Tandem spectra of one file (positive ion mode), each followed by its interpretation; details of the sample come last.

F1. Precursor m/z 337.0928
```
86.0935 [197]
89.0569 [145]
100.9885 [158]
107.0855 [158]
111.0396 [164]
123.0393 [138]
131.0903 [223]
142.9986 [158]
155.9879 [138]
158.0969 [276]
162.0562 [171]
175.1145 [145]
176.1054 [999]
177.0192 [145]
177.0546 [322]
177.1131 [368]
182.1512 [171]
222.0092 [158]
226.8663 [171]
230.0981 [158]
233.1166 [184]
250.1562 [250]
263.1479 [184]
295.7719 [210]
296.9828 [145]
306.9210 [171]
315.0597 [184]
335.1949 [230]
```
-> Low-mass fragments fit 158.0969 C11H12N+, 142.9986 C5H3O5+, 107.0855 C8H11+. Observed at 171 s.

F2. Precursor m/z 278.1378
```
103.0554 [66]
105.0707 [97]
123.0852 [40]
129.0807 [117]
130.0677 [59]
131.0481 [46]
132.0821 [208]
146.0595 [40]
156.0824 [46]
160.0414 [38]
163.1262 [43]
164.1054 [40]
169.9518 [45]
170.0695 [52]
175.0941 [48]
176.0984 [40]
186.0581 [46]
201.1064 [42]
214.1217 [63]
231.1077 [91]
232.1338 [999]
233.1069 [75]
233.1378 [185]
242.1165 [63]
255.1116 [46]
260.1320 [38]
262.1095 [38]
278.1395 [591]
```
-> C15H20NO4+; most likely C15H19NO4 as [M+H]+. No structure assigned. Observed at 166 s.
Peak formulas, by exact mass: 103.0554 C8H7+ (loss of C7H13NO4); 105.0707 C8H9+ (loss of C7H11NO4); 131.0481 C9H7O+ (loss of C6H13NO3); 132.0821 C9H10N+ (loss of C6H10O4); 146.0595 C9H8NO+ (loss of C6H12O3); 214.1217 C14H16NO+ (loss of CH2O2 + H2O); 232.1338 C14H18NO2+ (loss of CH2O2); 242.1165 C15H16NO2+ (loss of 2 H2O); 278.1395 C15H20NO4+ precursor

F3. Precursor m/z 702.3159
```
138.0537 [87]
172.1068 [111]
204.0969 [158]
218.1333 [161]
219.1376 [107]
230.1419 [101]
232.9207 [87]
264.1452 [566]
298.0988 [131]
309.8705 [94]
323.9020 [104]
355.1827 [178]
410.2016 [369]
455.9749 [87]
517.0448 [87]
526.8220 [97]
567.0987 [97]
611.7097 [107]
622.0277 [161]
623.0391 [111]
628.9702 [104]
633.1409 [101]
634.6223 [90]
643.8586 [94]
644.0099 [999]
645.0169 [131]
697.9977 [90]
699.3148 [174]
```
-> Best ion formula, uncertain: C34H49NNaO13+. This ion alone may not settle the call. Some main peaks are unassigned, so the spectrum may be mixed. Observed at 127 s.

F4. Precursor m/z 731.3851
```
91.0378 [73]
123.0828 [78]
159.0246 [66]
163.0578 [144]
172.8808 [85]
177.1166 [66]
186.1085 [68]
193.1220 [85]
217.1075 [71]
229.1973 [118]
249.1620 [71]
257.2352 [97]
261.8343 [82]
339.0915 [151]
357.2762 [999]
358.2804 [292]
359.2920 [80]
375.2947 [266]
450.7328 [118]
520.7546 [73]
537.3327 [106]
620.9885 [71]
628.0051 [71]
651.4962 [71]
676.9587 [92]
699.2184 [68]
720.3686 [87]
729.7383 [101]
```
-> Best ion formula, uncertain: C36H59O15+. Observed at 249 s.
Peak formulas, by exact mass: 91.0378 C3H7O3+; 193.1220 C12H17O2+; 217.1075 C10H17O5+; 249.1620 C19H21+; 339.0915 C12H19O11+; 357.2762 C24H37O2+; 359.2920 C24H39O2+

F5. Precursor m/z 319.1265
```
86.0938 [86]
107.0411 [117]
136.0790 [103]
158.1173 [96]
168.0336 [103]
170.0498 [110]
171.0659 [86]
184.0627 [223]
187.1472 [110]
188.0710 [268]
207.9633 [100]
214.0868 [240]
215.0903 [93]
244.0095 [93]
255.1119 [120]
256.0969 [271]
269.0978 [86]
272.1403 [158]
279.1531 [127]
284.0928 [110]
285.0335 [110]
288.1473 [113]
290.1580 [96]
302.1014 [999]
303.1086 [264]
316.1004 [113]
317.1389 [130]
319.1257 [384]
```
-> Losses from the precursor: NH3 to 302.1014, CH2O2 + H2O to 255.1119. Formula candidates: C16H19N2O5+, score 0.52. If C16H19N2O5+: main product ions: 302.1014 C16H16NO5+, 284.0928 C16H14NO4+, 256.0969 C15H14NO3+, 255.1119 C15H15N2O2+, 214.0868 C13H12NO2+, 188.0710 C11H10NO2+, 187.1472 C14H19+, 171.0659 C8H11O4+. Observed at 192 s.

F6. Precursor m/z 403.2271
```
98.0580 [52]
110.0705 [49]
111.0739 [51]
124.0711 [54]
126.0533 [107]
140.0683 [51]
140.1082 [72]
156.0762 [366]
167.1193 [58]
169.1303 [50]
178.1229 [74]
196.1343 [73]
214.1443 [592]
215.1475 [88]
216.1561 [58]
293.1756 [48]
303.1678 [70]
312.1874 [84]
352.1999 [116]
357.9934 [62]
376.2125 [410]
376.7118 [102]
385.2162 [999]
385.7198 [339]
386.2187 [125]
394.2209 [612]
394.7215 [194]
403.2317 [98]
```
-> Losses from the precursor: H2O to 385.2162. Low-mass fragments fit 167.1193 C9H15N2O+, 140.1082 C8H14NO+. Observed at 129 s.

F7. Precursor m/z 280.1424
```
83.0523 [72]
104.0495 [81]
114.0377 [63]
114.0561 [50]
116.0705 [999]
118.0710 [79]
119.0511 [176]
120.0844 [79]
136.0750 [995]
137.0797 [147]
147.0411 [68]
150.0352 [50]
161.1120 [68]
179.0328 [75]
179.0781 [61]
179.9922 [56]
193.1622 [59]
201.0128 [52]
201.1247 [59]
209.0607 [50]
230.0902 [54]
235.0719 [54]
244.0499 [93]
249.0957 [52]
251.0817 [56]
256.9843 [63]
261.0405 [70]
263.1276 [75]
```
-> Low-mass fragments fit 116.0705 C5H10NO2+, 104.0495 C7H6N+. Observed at 44 s.

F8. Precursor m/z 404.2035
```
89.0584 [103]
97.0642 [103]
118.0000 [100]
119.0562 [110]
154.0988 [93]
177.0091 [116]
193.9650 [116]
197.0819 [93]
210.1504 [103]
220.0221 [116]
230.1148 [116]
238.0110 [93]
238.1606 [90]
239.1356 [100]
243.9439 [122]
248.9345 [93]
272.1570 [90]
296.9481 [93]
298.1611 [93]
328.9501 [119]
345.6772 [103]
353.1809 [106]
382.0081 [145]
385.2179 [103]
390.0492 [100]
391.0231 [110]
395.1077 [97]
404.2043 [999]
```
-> Best ion formula, uncertain: C20H31NNaO6+. This ion alone may not settle the call. Observed at 180 s.

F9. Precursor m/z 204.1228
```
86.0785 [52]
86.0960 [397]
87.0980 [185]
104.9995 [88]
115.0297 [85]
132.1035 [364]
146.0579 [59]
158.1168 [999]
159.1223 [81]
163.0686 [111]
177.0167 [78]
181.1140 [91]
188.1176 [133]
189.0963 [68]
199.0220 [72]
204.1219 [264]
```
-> The ion is C9H18NO4+. Class: Carboxylic acids and derivatives. A better scan would help confirm this. Observed at 144 s.
Peak formulas, by exact mass: 86.0960 C5H12N+ (loss of C4H6O4); 158.1168 C8H16NO2+ (loss of CH2O2); 204.1219 C9H18NO4+ precursor

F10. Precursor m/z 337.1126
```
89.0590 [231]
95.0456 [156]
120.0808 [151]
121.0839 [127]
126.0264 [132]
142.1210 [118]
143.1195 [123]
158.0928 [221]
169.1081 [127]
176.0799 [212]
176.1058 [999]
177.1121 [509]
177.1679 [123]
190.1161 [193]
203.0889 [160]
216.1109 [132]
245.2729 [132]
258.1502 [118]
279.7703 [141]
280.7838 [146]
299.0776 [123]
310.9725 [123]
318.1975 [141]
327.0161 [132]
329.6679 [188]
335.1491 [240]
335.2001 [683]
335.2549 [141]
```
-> Low-mass fragments fit 120.0808 C8H10N+, 89.0590 C4H9O2+. Possible markers: 120.0808 (phenylalanine immonium), 89.0590 (polyethylene glycol unit). Observed at 174 s.

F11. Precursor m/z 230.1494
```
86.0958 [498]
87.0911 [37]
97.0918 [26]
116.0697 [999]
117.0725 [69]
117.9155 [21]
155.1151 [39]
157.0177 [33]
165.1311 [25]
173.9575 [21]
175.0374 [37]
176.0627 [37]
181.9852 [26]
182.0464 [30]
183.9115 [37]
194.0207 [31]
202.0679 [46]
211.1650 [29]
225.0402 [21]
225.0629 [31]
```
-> Low-mass fragments fit 116.0697 C5H10NO2+, 86.0958 C5H12N+. Possible markers: 86.0958 (leucine or isoleucine immonium). Formula candidates: C10H20N3O3+, score 0.14. Observed at 69 s.

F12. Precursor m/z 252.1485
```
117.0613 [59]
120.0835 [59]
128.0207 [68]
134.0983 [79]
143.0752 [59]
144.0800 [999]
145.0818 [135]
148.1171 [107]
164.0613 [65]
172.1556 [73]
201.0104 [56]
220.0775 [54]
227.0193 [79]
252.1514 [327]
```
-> Formula candidates: C16H18N3+, score 0.15. Observed at 146 s.

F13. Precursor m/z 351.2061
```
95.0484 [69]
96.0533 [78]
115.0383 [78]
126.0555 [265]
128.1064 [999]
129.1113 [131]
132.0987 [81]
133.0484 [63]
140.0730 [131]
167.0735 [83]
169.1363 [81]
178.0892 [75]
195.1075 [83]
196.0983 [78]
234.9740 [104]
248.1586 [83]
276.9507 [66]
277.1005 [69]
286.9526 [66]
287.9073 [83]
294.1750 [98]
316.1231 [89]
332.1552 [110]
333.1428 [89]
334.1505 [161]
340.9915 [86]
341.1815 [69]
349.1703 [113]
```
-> Best ion formula, uncertain: C22H27N2O2+. Observed at 109 s.
Peak formulas, by exact mass: 95.0484 C6H7O+; 126.0555 C6H8NO2+; 128.1064 C7H14NO+

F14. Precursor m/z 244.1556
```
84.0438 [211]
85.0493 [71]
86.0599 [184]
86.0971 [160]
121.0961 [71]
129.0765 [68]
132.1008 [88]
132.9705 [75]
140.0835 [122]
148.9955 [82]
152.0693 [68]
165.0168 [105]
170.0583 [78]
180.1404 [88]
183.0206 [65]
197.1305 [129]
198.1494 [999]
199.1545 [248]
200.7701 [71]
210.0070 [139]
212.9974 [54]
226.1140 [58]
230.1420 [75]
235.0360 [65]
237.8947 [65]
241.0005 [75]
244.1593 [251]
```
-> Best ion formula, uncertain: C12H22NO4+. Class: Carboxylic acids and derivatives. Observed at 127 s.
Peak formulas, by exact mass: 84.0438 C4H6NO+ (loss of C8H16O3); 86.0599 C4H8NO+ (loss of C8H14O3); 86.0971 C5H12N+ (loss of C7H10O4); 132.1008 C6H14NO2+ (loss of C6H8O2); 198.1494 C11H20NO2+ (loss of CH2O2)

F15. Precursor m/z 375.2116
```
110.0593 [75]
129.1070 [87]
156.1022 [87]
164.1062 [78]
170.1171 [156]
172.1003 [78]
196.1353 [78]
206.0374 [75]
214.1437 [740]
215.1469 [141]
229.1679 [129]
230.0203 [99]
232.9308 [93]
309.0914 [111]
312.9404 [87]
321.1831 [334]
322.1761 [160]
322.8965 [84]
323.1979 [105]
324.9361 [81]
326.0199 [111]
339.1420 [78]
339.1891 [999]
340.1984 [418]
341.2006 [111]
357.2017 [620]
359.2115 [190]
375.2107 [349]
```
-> C17H31N2O7+; most likely C17H30N2O7 as [M+H]+. No structure assigned. A better scan would help confirm this. Observed at 104 s.
Peak formulas, by exact mass: 110.0593 C6H8NO+; 156.1022 C8H14NO2+; 164.1062 C10H14NO+; 170.1171 C9H16NO2+; 214.1437 C11H20NO3+ (loss of C6H11NO4); 321.1831 C17H25N2O4+ (loss of 3 H2O); 339.1891 C17H27N2O5+ (loss of 2 H2O); 357.2017 C17H29N2O6+ (loss of H2O); 375.2107 C17H31N2O7+ precursor

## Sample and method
Organism: Homo sapiens
MS platform: impact
Clinical group: healthy
Method: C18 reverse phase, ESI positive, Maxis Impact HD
Time: day 24
Extract: ethanol-water (9:1)
Material: feces
Dataset: Malawi Legume Study
